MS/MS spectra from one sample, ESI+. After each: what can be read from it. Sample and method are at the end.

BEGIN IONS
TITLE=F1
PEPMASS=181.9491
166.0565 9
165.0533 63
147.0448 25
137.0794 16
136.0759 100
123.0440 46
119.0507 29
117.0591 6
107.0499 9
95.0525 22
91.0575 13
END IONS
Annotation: Unassigned. Elutes at 0.5 min.

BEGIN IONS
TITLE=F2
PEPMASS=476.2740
476.2729 100 precursor
435.2377 3
434.2340 22
433.2300 56 C19H39NaO7P+ (loss of C2H5N)
416.2167 5 C18H36NNaO6P+ (loss of C3H8O)
415.2184 8 C19H37NaO6P+ (loss of C2H7NO)
353.2615 3
314.2690 6 C18H36NO3+ (loss of C3H8NaO4P)
313.2700 11
194.9997 11
176.9911 6 C3H7NaO5P+
120.9654 10
END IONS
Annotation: Tentatively the lipid LPE 16:0 (C21H44NO7P, [M+Na]+). Another ion of the same compound would help confirm this. Elutes at 7.7 min.

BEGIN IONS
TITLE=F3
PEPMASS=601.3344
585.3314 5
584.3347 8
583.3226 12 C27H52O11P+ (loss of H2O)
566.3112 9
565.3111 9 C27H50O10P+ (loss of 2 H2O)
421.2712 9 C21H42O6P+ (loss of C6H12O6)
343.3145 6
342.3029 26
341.3014 100 C21H41O3+
335.0713 6 C9H20O11P+
261.0327 6
173.0177 6
155.0101 5 C3H8O5P+
98.9872 5
END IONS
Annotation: Likely the lipid LPI 18:0 (C27H53O12P, [M+H]+). Elutes at 8.3 min.

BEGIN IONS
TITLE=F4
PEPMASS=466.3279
466.3272 100 precursor
463.2921 2
448.3097 17
425.2983 4 C21H46O6P+ (loss of C2H3N)
423.2868 7 C21H44O6P+ (loss of C2H5N)
392.2902 8 C20H43NO4P+ (loss of C3H6O2)
330.9167 3
313.3248 4
312.3234 14 C20H42NO+ (loss of C3H7O5P)
296.3228 5
295.3162 13
294.3139 49 C20H40N+ (loss of C3H9O6P)
262.9138 3
198.0492 5
156.0150 3
155.0062 10
END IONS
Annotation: Ion C23H49NO6P+, likely [M+H]+ of C23H48NO6P; structure open. Likely class: Glycerophospholipids. This scan alone may not settle the call. Elutes at 8.7 min.

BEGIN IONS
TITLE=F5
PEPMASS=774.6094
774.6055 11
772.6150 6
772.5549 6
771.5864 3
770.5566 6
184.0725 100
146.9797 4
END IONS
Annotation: Tentatively the lipid SM 37:3;O3 (C42H81N2O7P, [M+NH4]+). Elutes at 11.9 min.

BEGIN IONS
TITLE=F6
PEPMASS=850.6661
850.6648 9 precursor
576.5108 13 C33H71NO4P+
575.5016 32 C37H67O4+
286.9892 4
185.0763 10
184.0721 100
146.9845 5
125.0004 4
END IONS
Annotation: Ion C50H93NO7P+, likely [M+H]+ of C50H92NO7P; structure open. Elutes at 12.1 min.

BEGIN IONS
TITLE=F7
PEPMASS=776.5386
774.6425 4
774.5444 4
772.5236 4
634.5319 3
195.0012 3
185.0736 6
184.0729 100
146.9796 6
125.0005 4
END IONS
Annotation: Best ion formula, uncertain: C41H79NO10P+. Elutes at 13.6 min.

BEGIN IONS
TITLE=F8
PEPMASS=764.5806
762.5961 12
760.5823 6
754.5315 8
732.5593 10
729.5208 5
728.5186 17
706.5377 8 C38H77NO8P+ (loss of C3H6O)
669.4532 4
623.5073 4
621.4778 5
577.5098 4
545.4632 4
525.4932 4
523.4752 4
185.0753 7
184.0723 100
146.9801 19
125.0003 4
END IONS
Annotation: Likely the lipid PS O-35:0 (C41H82NO9P, [M+H]+). Elutes at 16.3 min.

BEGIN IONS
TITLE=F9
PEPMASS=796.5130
794.5729 4
794.5038 5
793.5933 12
792.5920 6
780.5477 8
758.6005 6
754.5304 13
729.5189 8
728.5223 9
651.5458 5
605.5519 8
523.4735 8
339.2889 6 C21H39O3+
185.0787 6
184.0733 100
167.9770 4
146.9822 24
125.0057 9
END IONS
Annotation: Likely the lipid PS 37:5 (C43H74NO10P, [M+H]+). Elutes at 16.5 min.

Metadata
Organism or sample type: Homo sapiens
Instrument: maXis
Preparation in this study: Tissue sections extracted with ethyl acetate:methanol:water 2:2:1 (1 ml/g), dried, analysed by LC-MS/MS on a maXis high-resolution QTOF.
Material: lung tissue
Extract: ethyl acetate:methanol:water 2:2:1
Clinical group: cystic fibrosis
Dataset: Cystic Fibrosis Human lung tissue
